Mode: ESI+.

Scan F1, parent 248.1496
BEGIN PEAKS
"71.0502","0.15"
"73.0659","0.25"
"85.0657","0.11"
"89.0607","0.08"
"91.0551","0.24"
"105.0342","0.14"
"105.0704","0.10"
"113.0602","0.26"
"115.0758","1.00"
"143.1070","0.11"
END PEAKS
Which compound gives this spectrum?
Ion C11H22NO5+, likely [M+NH4]+ of C11H18O5; structure open. Confidence 0.84. Observed at 8.9 min.
Peak formulas, by exact mass: 71.0502 C4H7O+; 73.0659 C4H9O+; 85.0657 C5H9O+; 89.0607 C4H9O2+; 91.0551 C7H7+; 105.0342 C7H5O+; 105.0704 C8H9+; 113.0602 C6H9O2+; 115.0758 C6H11O2+; 143.1070 C8H15O2+

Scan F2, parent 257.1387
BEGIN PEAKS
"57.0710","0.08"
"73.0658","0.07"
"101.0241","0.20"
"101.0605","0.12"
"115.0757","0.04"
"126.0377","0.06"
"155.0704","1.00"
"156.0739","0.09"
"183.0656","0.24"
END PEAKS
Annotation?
Best ion formula, uncertain: C13H21O5+. The call may need more than this one scan. Confidence 0.55. Observed at 8.9 min.
Peak formulas, by exact mass: 57.0710 C4H9+; 73.0658 C4H9O+; 101.0241 C4H5O3+; 101.0605 C5H9O2+; 115.0757 C6H11O2+; 155.0704 C8H11O3+; 183.0656 C9H11O4+

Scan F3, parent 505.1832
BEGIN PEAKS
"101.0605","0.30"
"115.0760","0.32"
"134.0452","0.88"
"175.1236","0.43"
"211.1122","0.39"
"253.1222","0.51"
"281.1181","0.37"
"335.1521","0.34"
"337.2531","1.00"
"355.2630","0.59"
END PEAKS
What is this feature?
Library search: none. No confident formula. By mass alone: 101.0605 C5H9O2+. Observed at 8.9 min.

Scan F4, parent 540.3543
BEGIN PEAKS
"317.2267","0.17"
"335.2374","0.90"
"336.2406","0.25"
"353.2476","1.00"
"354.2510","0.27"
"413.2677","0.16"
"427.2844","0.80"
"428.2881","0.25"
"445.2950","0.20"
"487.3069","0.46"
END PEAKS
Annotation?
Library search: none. No confident formula. Observed at 8.9 min.

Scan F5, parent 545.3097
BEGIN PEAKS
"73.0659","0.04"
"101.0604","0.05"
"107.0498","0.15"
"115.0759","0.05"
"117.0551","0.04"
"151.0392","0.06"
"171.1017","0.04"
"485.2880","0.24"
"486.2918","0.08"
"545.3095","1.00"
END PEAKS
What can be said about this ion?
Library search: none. No confident formula. By mass alone: 117.0551 C5H9O3+, 73.0659 C4H9O+. Observed at 8.9 min.

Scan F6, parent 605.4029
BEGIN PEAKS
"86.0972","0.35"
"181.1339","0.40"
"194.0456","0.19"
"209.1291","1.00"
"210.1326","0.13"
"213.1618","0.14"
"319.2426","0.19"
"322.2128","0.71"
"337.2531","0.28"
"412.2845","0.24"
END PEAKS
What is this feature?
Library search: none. No confident formula. By mass alone: 86.0972 C5H12N+. Often a marker: 86.0972 (leucine or isoleucine immonium); isomers are possible. Observed at 8.9 min.

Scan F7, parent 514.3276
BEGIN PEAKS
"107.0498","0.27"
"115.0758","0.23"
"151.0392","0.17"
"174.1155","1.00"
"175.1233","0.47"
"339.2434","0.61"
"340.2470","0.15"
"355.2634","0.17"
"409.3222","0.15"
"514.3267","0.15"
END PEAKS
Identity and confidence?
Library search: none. Candidate ion formulas, none certain: C29H44N3O5+ 0.13. Observed at 9.0 min.

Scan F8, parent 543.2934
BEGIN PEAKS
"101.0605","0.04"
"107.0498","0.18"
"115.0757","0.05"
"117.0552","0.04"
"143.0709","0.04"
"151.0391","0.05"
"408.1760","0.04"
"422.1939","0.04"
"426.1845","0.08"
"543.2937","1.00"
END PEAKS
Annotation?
Ion C29H44NaO8+, likely [M+Na]+ of C29H44O8; structure open. Class: Benzene and substituted derivatives. This ion alone may not settle the call. Confidence 0.82. Observed at 9.0 min.
Peak formulas, by exact mass: 101.0605 C5H9O2+; 107.0498 C7H7O+; 115.0757 C6H11O2+; 117.0552 C5H9O3+; 151.0391 C8H7O3+; 408.1760 C19H29NaO8+•; 543.2937 C29H44NaO8+ precursor

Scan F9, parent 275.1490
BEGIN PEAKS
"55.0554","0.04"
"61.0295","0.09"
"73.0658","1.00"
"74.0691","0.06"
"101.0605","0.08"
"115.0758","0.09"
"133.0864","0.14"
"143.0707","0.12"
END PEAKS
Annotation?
Best ion formula, uncertain: C13H23O6+. Confidence 0.63. Observed at 9.0 min.
Peak formulas, by exact mass: 55.0554 C4H7+; 61.0295 C2H5O2+; 73.0658 C4H9O+; 101.0605 C5H9O2+; 115.0758 C6H11O2+; 133.0864 C6H13O3+

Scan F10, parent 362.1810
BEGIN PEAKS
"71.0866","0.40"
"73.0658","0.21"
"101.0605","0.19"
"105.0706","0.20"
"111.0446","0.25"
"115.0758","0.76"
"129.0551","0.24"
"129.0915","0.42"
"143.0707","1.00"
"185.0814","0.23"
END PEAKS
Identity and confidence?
Ion C16H28NO8+, likely [M+NH4]+ of C16H24O8; structure open. This scan alone may not settle the call. Confidence 0.86. Observed at 9.0 min.
Peak formulas, by exact mass: 71.0866 C5H11+; 73.0658 C4H9O+; 101.0605 C5H9O2+; 105.0706 C8H9+; 111.0446 C6H7O2+; 115.0758 C6H11O2+; 129.0551 C6H9O3+; 129.0915 C7H13O2+; 185.0814 C9H13O4+

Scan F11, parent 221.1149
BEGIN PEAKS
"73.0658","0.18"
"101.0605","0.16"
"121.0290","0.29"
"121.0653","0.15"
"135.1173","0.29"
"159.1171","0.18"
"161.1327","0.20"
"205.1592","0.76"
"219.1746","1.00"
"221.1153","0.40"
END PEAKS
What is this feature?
Best ion formula, uncertain: C11H18NaO3+. The call may need more than this one scan. Observed at 9.0 min.

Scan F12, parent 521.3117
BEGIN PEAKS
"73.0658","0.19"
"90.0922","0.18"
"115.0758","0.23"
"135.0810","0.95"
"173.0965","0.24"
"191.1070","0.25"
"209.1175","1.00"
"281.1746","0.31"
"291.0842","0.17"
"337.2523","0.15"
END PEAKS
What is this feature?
Ion C29H45O8+, likely [M+H]+ of C29H44O8; structure open. Class: Benzene and substituted derivatives. Confidence 0.84. Observed at 9.0 min.
Peak formulas, by exact mass: 73.0658 C4H9O+; 115.0758 C6H11O2+; 135.0810 C9H11O+; 173.0965 C12H13O+; 191.1070 C12H15O2+; 209.1175 C12H17O3+; 281.1746 C16H25O4+; 337.2523 C24H33O+

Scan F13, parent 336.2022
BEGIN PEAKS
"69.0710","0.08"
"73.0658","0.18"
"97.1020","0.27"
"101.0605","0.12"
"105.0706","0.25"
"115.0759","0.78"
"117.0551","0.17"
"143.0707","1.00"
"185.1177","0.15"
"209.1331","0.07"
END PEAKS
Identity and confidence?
Best ion formula, uncertain: C15H30NO7+. The call may need more than this one scan. Confidence 0.54. Observed at 9.0 min.
Peak formulas, by exact mass: 69.0710 C5H9+; 73.0658 C4H9O+; 97.1020 C7H13+; 101.0605 C5H9O2+; 105.0706 C8H9+; 115.0759 C6H11O2+; 117.0551 C5H9O3+; 185.1177 C10H17O3+

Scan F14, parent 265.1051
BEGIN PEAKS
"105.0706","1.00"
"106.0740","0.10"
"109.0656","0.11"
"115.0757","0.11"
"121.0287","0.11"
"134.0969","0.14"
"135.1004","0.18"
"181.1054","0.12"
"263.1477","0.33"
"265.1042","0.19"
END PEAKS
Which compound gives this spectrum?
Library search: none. No confident formula. By mass alone: 134.0969 C9H12N+, 109.0656 C7H9O+, 105.0706 C8H9+. Observed at 9.0 min.

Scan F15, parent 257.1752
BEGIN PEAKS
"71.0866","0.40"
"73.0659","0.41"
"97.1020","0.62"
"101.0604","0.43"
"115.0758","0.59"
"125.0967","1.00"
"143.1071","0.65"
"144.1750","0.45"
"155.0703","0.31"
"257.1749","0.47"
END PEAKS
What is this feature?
Ion C14H25O4+, likely [M+H]+ of C14H24O4; structure open. Confidence 0.73. Observed at 9.1 min.
Peak formulas, by exact mass: 71.0866 C5H11+; 73.0659 C4H9O+; 97.1020 C7H13+; 101.0604 C5H9O2+; 115.0758 C6H11O2+; 125.0967 C8H13O+; 143.1071 C8H15O2+; 155.0703 C8H11O3+; 257.1749 C14H25O4+ precursor

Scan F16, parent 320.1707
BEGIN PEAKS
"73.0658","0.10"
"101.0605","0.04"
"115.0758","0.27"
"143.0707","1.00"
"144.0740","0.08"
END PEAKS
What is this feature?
Ion C14H26NO7+, likely [M+NH4]+ of C14H22O7; structure open. Confidence 0.85. Observed at 9.1 min.
Peak formulas, by exact mass: 73.0658 C4H9O+; 101.0605 C5H9O2+; 115.0758 C6H11O2+

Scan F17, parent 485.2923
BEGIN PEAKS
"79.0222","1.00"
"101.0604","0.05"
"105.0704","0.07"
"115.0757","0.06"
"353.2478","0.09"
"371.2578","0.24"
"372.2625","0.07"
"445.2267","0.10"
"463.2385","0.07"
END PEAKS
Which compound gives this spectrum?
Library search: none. Candidate ion formulas, none certain: C26H45O6S+ 0.12. By mass alone: 105.0704 C8H9+. Observed at 9.1 min.

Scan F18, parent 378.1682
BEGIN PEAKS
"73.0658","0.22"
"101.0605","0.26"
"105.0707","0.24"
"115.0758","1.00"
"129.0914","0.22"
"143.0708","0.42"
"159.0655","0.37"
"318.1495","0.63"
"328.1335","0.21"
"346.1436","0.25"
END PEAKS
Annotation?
Best ion formula, uncertain: C23H24NO4+. This ion alone may not settle the call. Confidence 0.61. Observed at 9.1 min.
Peak formulas, by exact mass: 73.0658 C4H9O+; 101.0605 C5H9O2+; 105.0707 C8H9+; 115.0758 C6H11O2+; 129.0914 C7H13O2+; 159.0655 C7H11O4+; 318.1495 C21H20NO2+; 328.1335 C22H18NO2+; 346.1436 C22H20NO3+

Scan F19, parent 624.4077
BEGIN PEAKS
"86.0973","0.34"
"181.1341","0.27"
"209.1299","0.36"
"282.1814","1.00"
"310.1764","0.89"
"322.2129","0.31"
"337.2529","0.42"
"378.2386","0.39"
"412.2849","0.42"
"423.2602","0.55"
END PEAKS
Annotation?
Best ion formula, uncertain: C30H54N7O7+. This ion alone may not settle the call. Confidence 0.74. Observed at 9.2 min.
Peak formulas, by exact mass: 86.0973 C5H12N+; 181.1341 C10H17N2O+; 209.1299 C11H17N2O2+; 282.1814 C14H24N3O3+; 310.1764 C15H24N3O4+; 322.2129 C17H28N3O3+; 337.2529 C24H33O+

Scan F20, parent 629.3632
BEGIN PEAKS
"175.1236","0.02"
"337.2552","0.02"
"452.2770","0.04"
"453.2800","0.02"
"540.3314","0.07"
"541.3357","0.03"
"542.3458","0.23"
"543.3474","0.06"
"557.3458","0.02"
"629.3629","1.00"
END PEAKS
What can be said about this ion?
Ion C30H50N6NaO7+, likely [M+Na]+ of C30H50N6O7; structure open. This ion alone may not settle the call. Confidence 0.71. Observed at 9.2 min.
Peak formulas, by exact mass: 175.1236 C11H15N2+; 629.3629 C30H50N6NaO7+ precursor

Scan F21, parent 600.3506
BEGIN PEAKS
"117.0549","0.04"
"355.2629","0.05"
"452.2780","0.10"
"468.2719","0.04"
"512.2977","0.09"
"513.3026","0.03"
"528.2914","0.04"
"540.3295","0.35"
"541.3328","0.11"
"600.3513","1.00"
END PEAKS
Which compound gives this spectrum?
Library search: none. No confident formula. Precursor loses C2H4O2 to 540.3295. By mass alone: 117.0549 C5H9O3+. Observed at 9.2 min.

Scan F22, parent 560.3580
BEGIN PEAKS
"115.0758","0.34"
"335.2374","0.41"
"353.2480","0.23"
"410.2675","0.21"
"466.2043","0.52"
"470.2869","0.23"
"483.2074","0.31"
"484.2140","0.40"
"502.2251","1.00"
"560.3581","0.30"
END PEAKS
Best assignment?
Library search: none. No confident formula. Observed at 9.2 min.

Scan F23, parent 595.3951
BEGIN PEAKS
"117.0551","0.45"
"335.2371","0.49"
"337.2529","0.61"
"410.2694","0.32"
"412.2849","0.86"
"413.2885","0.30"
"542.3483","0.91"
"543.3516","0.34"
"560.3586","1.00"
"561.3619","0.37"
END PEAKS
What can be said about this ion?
Best ion formula, uncertain: C32H55N2O8+. Confidence 0.57. Observed at 9.2 min.
Peak formulas, by exact mass: 117.0551 C5H9O3+; 410.2694 C23H38O6+•; 412.2849 C23H40O6+•; 542.3483 C32H48NO6+; 560.3586 C32H50NO7+

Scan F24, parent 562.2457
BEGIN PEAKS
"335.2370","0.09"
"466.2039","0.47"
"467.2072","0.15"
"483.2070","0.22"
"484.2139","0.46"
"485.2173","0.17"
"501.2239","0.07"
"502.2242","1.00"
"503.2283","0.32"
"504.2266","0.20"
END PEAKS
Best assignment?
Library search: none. No confident formula. Precursor loses C2H4O2 to 502.2242. Observed at 9.2 min.

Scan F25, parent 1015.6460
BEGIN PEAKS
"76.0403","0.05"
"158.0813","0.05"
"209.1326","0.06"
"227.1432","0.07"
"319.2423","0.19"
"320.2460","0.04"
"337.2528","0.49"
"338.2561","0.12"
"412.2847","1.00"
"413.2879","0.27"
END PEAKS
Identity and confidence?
Best ion formula, uncertain: C56H91N2O14+. Class: Steroids and steroid derivatives. Confidence 0.82. Observed at 9.2 min.
Candidates for C28H45NO7 [2M+H]+, with the chance of each: CC(=O)OC1CCC2(C)C(C1)CC(O)C1C2CC(O)C2(C)C(C(C)CCC(=O)NCC(=O)O)CCC12 (in silico), p=7%; CC(=O)OC1CC2CC(O)CCC2(C)C2CC(O)C3(C)C(C(C)CCC(=O)NCC(=O)O)CCC3C12 (in silico), p=5%; CC(=O)OC1CC2C(C(O)CC3CC(O)CCC32C)C2CCC(C(C)CCC(=O)NCC(=O)O)C12C (in silico), p=3%; none of these, p=85%
Peak formulas, by exact mass: 76.0403 C2H6NO2+; 158.0813 C7H12NO3+; 209.1326 C16H17+; 227.1432 C16H19O+; 319.2423 C24H31+; 337.2528 C24H33O+; 412.2847 C26H38NO3+

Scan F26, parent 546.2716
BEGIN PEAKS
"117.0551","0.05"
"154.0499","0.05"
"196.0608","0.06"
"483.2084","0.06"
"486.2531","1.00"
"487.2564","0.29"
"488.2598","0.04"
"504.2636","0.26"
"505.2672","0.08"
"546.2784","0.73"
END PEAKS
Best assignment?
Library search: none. Candidate ion formulas, none certain: C29H40NO9+ 0.19. Precursor loses C2H2O to 504.2636, C2H4O2 to 486.2531. Observed at 9.2 min.

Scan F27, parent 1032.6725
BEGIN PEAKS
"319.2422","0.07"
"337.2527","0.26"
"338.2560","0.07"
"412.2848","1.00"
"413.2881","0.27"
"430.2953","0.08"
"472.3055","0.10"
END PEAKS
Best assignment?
Ion C56H94N3O14+, likely [2M+NH4]+ of C28H45NO7; structure open. Class: Steroids and steroid derivatives. This ion alone may not settle the call. Confidence 0.85. Observed at 9.2 min.
Peak formulas, by exact mass: 319.2422 C24H31+; 337.2527 C24H33O+

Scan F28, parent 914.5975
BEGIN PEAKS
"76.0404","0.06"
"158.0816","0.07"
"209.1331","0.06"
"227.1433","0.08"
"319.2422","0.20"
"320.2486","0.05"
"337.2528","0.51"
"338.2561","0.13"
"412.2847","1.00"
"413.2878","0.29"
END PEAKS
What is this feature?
Best ion formula, uncertain: C52H84NO12+. Confidence 0.61. Observed at 9.2 min.
Peak formulas, by exact mass: 76.0404 C2H6NO2+; 158.0816 C7H12NO3+; 209.1331 C16H17+; 227.1433 C16H19O+; 319.2422 C24H31+; 337.2528 C24H33O+; 412.2847 C26H38NO3+

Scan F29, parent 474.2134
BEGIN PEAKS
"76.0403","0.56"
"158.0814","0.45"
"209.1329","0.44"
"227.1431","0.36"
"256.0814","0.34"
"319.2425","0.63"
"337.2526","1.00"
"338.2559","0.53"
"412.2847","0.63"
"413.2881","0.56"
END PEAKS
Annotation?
Best ion formula, uncertain: C25H32NO8+. This scan alone may not settle the call. Confidence 0.55. Observed at 9.2 min.
Peak formulas, by exact mass: 76.0403 C2H6NO2+; 158.0814 C7H12NO3+; 209.1329 C16H17+; 227.1431 C16H19O+; 256.0814 C11H14NO6+

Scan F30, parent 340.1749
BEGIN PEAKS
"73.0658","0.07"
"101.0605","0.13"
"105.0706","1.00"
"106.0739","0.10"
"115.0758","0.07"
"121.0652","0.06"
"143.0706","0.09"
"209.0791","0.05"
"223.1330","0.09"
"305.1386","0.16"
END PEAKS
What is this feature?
Best ion formula, uncertain: C17H26NO6+. Confidence 0.72. Observed at 9.3 min.
Peak formulas, by exact mass: 73.0658 C4H9O+; 101.0605 C5H9O2+; 105.0706 C8H9+; 115.0758 C6H11O2+; 121.0652 C8H9O+; 223.1330 C13H19O3+; 305.1386 C17H21O5+

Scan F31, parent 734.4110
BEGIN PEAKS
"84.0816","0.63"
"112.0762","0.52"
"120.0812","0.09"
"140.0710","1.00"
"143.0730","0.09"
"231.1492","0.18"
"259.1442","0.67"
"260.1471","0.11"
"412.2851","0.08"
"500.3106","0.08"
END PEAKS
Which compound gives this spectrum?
Best ion formula, uncertain: C40H56N5O8+. Confidence 0.65. Observed at 9.3 min.
Peak formulas, by exact mass: 84.0816 C5H10N+; 112.0762 C6H10NO+; 120.0812 C8H10N+; 140.0710 C7H10NO2+; 231.1492 C14H19N2O+; 259.1442 C15H19N2O2+; 412.2851 C26H38NO3+

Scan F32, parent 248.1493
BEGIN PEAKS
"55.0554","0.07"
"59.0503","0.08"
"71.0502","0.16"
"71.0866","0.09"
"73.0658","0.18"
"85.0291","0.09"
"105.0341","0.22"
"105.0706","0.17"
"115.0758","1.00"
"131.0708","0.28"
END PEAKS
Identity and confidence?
Ion C11H22NO5+, likely [M+NH4]+ of C11H18O5; structure open. Confidence 0.85. Observed at 9.3 min.
Peak formulas, by exact mass: 55.0554 C4H7+; 59.0503 C3H7O+; 71.0502 C4H7O+; 71.0866 C5H11+; 73.0658 C4H9O+; 85.0291 C4H5O2+; 105.0341 C7H5O+; 105.0706 C8H9+; 115.0758 C6H11O2+; 131.0708 C6H11O3+

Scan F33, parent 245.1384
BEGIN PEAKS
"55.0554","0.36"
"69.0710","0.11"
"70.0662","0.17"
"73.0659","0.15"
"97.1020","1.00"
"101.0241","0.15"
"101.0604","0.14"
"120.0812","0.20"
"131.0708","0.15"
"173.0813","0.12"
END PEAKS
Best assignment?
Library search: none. No confident formula. By mass alone: 120.0812 C8H10N+, 101.0604 C5H9O2+, 101.0241 C4H5O3+, 97.1020 C7H13+, 73.0659 C4H9O+, 70.0662 C4H8N+, 69.0710 C5H9+, 55.0554 C4H7+. Often a marker: 120.0812 (phenylalanine immonium), 70.0662 (proline immonium); isomers are possible. Observed at 9.3 min.

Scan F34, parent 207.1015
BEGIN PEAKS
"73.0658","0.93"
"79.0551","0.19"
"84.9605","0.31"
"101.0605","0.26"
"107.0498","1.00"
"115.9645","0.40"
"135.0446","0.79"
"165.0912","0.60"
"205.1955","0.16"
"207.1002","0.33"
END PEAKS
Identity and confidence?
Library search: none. Candidate ion formulas, none certain: C12H15O3+ 0.61. Under C12H15O3+: fragments: 165.0912 C10H13O2+, 135.0446 C8H7O2+, 107.0498 C7H7O+, 101.0605 C5H9O2+, 79.0551 C6H7+, 73.0658 C4H9O+. Precursor loses C2H2O to 165.0912. Observed at 9.3 min.

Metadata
Organism or sample type: Fusarium fujikuroi
MS platform: Q Exactive
Run details: medium: high-nitrogen ICI medium (60 mM NH4NO3); material: culture extract; treatment: conditioned medium of R. solanacearum ΔrmyA mutant (no ralsolamycin)
Title: Fusarium
